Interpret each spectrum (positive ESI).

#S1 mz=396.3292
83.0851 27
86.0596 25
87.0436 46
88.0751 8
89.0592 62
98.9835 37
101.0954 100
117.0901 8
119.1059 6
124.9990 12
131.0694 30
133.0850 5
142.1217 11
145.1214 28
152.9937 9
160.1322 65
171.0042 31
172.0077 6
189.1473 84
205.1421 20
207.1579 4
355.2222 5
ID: Best ion formula, uncertain: C20H46NO6+. The call may need more than this one scan. It comes off at 10.7 min.
Peak formulas, by exact mass: m/z 83.0851 C6H11+ | m/z 87.0436 C4H7O2+ | m/z 89.0592 C4H9O2+ | m/z 101.0954 C6H13O+ | m/z 117.0901 C6H13O2+ | m/z 119.1059 C6H15O2+ | m/z 131.0694 C6H11O3+ | m/z 133.0850 C6H13O3+ | m/z 145.1214 C8H17O2+ | m/z 160.1322 C8H18NO2+ | m/z 189.1473 C10H21O3+ | m/z 205.1421 C10H21O4+

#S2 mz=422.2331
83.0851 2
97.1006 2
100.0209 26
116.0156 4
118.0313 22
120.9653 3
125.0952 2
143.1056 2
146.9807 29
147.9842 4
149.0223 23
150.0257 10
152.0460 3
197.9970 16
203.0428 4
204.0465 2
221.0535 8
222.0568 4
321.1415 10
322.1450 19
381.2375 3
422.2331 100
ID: Ion formula C18H39NaO7P+; adduct and structure open. The selected precursor is its M+1 isotope peak. It comes off at 10.8 min.

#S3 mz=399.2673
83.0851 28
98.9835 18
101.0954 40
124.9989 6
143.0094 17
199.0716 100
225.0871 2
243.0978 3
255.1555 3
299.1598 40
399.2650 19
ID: Small ions: 101.0954 C6H13O+, 83.0851 C6H11+. No formula scored well. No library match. It comes off at 10.7 min.

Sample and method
Source given for the study: environmental samples
Mass spectrometer: Q Exactive
Preparation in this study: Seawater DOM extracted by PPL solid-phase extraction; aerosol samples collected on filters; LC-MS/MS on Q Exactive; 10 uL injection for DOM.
Material: sea spray aerosol
Setting: BEAST 2018 mesocosm experiment
Time: time point B
Bloom: 2
Dataset: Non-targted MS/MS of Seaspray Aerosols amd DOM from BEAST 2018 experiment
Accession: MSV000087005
